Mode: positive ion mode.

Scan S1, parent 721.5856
125.0025 46
184.0732 999 C5H15NO4P+
185.0766 91
313.2728 23
355.2638 35
685.4309 68
718.4783 22
719.5658 25
721.5848 289 C39H82N2O7P+ (precursor)
What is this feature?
Ion C39H82N2O7P+, likely [M+H]+ of C39H81N2O7P; structure open. Eluted at 717 s.

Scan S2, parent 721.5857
125.0005 49 C2H6O4P+
184.0732 999 C5H15NO4P+
327.0830 25
685.4418 61
719.4908 21
721.5871 310 C39H82N2O7P+ (precursor)
Best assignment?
Ion C39H82N2O7P+, likely [M+H]+ of C39H81N2O7P; structure open. Eluted at 717 s.

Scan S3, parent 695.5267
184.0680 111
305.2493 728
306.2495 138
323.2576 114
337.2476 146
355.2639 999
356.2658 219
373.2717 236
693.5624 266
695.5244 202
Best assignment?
The ion is C44H71O6+. A better scan would help confirm this. Eluted at 722 s.

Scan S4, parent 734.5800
184.0727 258 C9H12O4+•
265.2538 106 C18H33O+
282.2783 180 C18H36NO+
283.2797 118
300.2823 104 C22H36+•
554.5146 304 C34H68NO4+
555.5150 223 C38H67O2+
572.5273 999 C34H70NO5+
573.5279 323
734.5735 203 C40H80NO10+ (precursor)
Best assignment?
Ion C40H80NO10+, likely [M+H]+ of C40H79NO10; structure open. A better scan would help confirm this. Eluted at 724 s.

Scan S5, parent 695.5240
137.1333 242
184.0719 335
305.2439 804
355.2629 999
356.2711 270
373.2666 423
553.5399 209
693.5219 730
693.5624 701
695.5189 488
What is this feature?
Low-mass fragments fit 137.1333 C10H17+. Eluted at 724 s.

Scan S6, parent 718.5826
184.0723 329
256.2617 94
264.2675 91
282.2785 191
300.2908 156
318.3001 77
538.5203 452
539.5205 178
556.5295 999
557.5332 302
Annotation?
Neutral losses: C6H10O5 to 556.5295, C6H12O6 to 538.5203. Eluted at 725 s.

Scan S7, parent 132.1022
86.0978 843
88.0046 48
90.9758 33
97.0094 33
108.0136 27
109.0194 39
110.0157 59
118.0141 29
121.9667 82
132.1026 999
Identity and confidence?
Best ion formula, uncertain: C6H14NO2+. A better scan would help confirm this. Eluted at 726 s.

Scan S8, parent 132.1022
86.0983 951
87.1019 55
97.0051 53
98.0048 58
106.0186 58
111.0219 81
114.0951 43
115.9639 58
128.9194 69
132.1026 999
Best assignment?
The ion is C6H14NO2+. A better scan would help confirm this. Eluted at 728 s.

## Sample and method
Organism or sample type: Mus musculus
Mass spectrometer: maXis
Extract: ethanol-water (9:1)
Method: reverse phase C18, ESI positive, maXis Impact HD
Time: 11 months
Antibiotics: none
Material: feces
Health: SI, NASH, obese
Strain: C57Bl/6
Treatment: high-fat diet
Project: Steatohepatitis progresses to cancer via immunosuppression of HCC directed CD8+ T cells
